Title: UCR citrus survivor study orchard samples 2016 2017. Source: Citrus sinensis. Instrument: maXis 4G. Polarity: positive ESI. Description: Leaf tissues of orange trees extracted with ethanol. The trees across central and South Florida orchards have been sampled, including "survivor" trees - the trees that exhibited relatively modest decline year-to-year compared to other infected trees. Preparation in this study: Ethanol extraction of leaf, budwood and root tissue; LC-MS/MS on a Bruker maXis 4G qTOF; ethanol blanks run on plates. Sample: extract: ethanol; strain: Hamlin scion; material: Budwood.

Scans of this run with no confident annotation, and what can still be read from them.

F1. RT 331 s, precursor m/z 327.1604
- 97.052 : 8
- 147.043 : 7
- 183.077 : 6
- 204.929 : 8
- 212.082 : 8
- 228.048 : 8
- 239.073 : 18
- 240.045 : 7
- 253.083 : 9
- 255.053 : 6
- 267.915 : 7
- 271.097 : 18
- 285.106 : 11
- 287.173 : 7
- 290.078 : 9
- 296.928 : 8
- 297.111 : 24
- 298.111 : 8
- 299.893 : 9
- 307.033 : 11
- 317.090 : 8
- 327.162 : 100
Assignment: Best ion formula, uncertain: C20H23O4+.

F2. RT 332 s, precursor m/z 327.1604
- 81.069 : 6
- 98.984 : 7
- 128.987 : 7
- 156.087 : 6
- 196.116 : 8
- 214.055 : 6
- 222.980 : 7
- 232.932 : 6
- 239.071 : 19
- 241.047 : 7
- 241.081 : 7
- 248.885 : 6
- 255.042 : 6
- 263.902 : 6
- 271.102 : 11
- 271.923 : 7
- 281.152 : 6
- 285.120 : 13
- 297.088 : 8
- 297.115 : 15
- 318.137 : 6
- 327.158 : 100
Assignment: The ion is C20H23O4+. This scan alone may not settle the call.

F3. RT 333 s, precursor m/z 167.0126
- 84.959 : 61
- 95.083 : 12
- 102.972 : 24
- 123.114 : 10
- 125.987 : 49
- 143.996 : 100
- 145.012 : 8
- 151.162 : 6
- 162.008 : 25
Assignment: Likely inorganic or metal-containing ion. Estimated probability 0.80.

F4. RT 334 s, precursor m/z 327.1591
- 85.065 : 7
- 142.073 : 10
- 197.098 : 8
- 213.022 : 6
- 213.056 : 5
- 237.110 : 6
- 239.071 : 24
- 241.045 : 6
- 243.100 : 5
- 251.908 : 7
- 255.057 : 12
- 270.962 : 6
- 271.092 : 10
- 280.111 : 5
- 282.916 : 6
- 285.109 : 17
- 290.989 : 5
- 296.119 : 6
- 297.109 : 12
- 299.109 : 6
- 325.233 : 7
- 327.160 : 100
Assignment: Best ion formula, uncertain: C20H23O4+.

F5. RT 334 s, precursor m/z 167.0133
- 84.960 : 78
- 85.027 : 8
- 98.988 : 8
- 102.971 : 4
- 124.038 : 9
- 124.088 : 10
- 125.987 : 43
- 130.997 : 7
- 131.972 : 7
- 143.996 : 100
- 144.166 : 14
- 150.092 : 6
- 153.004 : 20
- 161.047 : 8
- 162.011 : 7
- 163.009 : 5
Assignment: Probably not a sample metabolite as such: calcium adduct ion, CaC5H7N2O2+. This scan alone may not settle the call. Estimated probability 0.82.

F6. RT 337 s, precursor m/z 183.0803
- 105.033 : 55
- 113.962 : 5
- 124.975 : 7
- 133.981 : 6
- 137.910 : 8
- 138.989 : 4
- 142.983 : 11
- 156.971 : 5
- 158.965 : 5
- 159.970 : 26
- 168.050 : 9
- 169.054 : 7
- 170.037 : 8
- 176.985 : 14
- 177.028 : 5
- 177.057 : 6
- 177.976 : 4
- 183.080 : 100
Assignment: Best ion formula, uncertain: C13H11O+.

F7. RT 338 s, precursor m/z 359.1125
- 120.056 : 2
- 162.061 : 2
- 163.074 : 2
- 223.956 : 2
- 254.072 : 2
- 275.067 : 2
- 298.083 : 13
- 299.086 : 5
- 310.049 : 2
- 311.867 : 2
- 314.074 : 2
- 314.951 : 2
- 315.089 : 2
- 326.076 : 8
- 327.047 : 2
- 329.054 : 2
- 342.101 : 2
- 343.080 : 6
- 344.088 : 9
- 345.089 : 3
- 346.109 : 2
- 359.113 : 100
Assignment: Ion C19H19O7+, likely [M+H]+ of C19H18O7; structure open.

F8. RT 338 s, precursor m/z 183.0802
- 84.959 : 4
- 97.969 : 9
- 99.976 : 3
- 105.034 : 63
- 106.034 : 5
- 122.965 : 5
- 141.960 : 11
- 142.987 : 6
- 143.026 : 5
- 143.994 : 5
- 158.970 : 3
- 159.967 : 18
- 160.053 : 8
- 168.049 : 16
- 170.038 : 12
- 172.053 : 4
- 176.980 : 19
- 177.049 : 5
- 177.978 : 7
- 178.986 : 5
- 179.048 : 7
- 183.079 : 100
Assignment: Tentatively Benzophenone, O=C(c1ccccc1)c1ccccc1 (C13H10O, [M+H]+).

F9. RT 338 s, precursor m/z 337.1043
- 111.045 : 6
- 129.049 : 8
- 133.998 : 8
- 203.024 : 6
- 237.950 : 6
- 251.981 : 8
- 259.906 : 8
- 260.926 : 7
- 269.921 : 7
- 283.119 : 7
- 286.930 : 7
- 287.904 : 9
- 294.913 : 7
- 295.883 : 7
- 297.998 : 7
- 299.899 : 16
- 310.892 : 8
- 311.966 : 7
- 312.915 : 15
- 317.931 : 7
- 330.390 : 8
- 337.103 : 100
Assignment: Best ion formula, uncertain: C18H18NaO5+. This ion alone may not settle the call.

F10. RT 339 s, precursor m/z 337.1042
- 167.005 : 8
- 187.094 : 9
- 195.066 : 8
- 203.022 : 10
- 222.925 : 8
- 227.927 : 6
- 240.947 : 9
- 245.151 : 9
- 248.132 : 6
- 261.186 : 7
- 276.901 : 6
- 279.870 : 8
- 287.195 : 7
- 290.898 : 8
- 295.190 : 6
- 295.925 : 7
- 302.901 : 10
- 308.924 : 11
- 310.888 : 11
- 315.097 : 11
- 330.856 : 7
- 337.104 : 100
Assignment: Best ion formula, uncertain: C18H18NaO5+. This ion alone may not settle the call.

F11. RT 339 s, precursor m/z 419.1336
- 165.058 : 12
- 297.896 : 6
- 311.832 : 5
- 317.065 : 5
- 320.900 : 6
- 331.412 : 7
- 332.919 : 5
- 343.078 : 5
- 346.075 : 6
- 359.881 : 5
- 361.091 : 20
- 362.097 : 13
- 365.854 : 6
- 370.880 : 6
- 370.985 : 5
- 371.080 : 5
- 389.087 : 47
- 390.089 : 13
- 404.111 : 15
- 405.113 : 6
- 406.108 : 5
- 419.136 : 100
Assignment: Ion C21H23O9+, likely [M+H]+ of C21H22O9; structure open.

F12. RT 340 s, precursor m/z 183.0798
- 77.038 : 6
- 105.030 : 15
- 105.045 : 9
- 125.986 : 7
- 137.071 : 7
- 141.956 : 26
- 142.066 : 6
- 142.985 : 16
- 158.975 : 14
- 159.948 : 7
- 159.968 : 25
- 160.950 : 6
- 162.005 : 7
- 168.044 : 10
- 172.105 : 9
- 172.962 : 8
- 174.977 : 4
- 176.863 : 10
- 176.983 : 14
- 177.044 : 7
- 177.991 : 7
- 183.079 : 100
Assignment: The ion is C13H11O+. This scan alone may not settle the call. Some main peaks are unassigned, so the spectrum may be mixed.

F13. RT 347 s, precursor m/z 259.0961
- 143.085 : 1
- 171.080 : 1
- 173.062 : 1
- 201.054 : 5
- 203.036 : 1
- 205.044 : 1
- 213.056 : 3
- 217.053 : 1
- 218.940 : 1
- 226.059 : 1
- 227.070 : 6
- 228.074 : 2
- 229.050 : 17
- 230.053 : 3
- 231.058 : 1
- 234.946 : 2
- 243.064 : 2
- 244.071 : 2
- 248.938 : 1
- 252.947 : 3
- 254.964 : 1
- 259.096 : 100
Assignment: Ion C15H15O4+, likely [M+H]+ of C15H14O4; structure open. Estimated probability 0.88.
Peak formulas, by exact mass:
  143.085: C11H11+
  171.080: C12H11O+ (C3H4O3 lost)
  201.054: C12H9O3+ (C3H6O lost)
  213.056: C13H9O3+ (C2H6O lost)
  227.070: C14H11O3+ (CH4O lost)
  229.050: C13H9O4+ (C2H6 lost)
  243.064: C14H11O4+ (CH4 lost)
  259.096: C15H15O4+ precursor
Candidates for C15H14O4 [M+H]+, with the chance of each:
  Xanthoxyletin, COc1c2c(cc3oc(=O)ccc13)OC(C)(C)C=C2, p=0.24
  5-Methoxyseselin, COc1cc2c(c3oc(=O)ccc13)C=CC(C)(C)O2, p=0.07
  none of these, p=0.69

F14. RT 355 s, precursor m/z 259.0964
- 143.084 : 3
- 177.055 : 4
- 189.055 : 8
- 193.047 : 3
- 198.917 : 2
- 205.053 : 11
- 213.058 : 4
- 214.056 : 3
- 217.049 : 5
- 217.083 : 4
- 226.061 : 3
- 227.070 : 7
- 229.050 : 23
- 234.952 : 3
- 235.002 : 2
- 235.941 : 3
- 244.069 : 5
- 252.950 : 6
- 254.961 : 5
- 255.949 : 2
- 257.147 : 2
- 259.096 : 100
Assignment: The ion is C15H15O4+.

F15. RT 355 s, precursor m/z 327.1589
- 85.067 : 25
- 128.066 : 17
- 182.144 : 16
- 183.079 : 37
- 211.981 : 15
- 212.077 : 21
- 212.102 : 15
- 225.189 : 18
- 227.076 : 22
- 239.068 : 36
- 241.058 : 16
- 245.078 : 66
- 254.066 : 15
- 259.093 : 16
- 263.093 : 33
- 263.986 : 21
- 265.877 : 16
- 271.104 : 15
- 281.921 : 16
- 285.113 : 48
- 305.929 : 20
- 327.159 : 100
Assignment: Best ion formula, uncertain: C20H23O4+. Some main peaks are unassigned, so the spectrum may be mixed.

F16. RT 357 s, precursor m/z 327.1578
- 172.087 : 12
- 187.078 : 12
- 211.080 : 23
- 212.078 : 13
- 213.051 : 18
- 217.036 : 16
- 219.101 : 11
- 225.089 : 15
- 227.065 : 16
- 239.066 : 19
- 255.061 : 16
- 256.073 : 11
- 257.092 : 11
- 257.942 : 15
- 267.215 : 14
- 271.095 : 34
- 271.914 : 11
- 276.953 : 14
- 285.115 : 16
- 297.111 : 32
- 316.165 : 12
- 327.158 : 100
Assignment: Best ion formula, uncertain: C20H23O4+.

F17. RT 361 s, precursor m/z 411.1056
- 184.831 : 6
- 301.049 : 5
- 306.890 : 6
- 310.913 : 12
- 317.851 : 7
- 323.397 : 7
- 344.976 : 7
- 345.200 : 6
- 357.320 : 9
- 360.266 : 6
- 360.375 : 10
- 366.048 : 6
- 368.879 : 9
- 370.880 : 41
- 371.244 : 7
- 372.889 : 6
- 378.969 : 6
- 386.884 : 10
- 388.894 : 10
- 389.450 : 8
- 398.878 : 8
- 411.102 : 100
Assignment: Best ion formula, uncertain: C20H20NaO8+. This scan alone may not settle the call.

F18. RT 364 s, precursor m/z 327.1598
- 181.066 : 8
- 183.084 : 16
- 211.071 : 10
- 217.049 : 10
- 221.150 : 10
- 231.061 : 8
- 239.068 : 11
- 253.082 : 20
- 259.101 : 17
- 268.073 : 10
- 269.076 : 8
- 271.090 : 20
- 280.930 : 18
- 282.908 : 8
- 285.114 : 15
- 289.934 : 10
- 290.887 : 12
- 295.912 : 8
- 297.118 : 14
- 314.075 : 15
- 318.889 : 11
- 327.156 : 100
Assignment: Best ion formula, uncertain: C20H23O4+. Some main peaks are unassigned, so the spectrum may be mixed.

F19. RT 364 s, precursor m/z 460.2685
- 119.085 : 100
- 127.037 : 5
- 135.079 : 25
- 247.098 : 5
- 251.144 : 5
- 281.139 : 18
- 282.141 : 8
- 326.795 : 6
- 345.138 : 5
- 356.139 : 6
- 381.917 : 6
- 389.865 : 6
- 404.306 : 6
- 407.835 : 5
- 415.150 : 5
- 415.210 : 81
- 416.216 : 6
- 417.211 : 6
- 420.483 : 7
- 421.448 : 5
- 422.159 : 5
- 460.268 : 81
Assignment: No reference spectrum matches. Ranked ion formulas (unconfirmed): C26H38NO6+ (53% of fragment height). Mass differences fit C2H7N to 415.210.

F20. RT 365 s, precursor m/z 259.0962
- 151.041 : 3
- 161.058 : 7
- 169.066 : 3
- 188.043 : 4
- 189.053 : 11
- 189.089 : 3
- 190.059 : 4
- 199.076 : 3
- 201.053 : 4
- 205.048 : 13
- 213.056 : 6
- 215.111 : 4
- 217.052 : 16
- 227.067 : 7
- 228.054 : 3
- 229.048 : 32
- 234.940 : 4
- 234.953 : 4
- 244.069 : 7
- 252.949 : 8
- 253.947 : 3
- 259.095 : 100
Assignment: The ion is C15H15O4+.

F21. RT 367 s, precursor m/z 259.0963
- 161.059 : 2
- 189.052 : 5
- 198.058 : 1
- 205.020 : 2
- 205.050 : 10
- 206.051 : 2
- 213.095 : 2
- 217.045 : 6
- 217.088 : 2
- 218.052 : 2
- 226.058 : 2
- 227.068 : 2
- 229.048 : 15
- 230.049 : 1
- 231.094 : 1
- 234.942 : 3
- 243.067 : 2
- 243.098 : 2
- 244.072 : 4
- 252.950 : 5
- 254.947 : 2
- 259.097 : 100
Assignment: Ion C15H15O4+, likely [M+H]+ of C15H14O4; structure open.

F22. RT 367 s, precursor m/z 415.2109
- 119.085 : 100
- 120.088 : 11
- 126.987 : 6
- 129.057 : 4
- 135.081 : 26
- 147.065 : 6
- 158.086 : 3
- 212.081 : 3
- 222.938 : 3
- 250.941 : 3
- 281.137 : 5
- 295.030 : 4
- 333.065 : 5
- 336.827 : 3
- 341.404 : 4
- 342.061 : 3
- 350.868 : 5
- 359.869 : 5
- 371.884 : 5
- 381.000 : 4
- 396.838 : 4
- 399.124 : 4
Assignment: Ion C24H31O6+, likely [M+H]+ of C24H30O6; structure open. Estimated probability 0.75.
Peak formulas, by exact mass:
  119.085: C9H11+
  135.081: C9H11O+
  147.065: C6H11O4+
  281.137: C15H21O5+
